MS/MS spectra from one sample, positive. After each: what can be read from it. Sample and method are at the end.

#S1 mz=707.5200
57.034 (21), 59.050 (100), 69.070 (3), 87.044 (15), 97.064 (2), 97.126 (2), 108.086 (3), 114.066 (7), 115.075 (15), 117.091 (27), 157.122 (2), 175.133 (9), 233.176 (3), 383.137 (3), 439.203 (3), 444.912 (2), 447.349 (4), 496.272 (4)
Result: Small ions: 117.091 C6H13O2+, 59.050 C3H7O+, 57.034 C3H5O+. Tentative formulas, best first: C40H71N2O8+ 0.48. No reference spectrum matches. RT = 429 s

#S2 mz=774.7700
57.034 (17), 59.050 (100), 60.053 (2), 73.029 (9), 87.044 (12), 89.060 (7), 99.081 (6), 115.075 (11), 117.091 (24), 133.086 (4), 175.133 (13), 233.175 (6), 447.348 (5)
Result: Small ions: 87.044 C4H7O2+, 59.050 C3H7O+, 57.034 C3H5O+. No confident formula. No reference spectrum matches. RT = 405 s

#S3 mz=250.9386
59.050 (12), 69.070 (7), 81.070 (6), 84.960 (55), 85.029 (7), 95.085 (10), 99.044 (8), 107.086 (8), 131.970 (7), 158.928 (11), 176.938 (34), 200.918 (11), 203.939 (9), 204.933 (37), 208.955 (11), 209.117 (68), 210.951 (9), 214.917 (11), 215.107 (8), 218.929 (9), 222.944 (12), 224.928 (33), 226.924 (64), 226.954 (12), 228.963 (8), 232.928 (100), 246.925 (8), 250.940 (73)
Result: Likely inorganic or metal-containing ion. Confidence 0.80. RT = 491 s

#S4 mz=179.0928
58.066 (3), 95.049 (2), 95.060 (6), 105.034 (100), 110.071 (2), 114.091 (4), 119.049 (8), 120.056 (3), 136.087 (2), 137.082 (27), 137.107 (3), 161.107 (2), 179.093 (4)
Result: Precursor loses C2H2O to 137.082. Assigned ions: 137.082 C6H9N4+, 95.060 C5H7N2+. Best ion formula, uncertain: C8H11N4O+. Confidence 0.82. RT = 354 s

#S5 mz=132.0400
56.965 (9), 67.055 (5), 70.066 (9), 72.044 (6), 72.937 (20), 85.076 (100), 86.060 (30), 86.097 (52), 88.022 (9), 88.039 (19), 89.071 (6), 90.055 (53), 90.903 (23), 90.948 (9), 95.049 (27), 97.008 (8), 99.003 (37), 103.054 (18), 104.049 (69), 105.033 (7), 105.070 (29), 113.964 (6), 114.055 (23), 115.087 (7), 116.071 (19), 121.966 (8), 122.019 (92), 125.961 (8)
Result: Small ions: 88.039 C3H6NO2+. No confident formula. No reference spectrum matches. RT = 532 s

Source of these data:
Species: Homo sapiens
Mass spectrometer: Q Exactive
Preparation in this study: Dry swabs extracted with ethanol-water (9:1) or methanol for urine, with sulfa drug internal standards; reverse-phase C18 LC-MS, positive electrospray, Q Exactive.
Clinical group: healthy
Method: C18 positive ESI, Q Exactive
Extract: methanol
Material: urine
Dataset: Amerindians UrbanizationGradient
Repository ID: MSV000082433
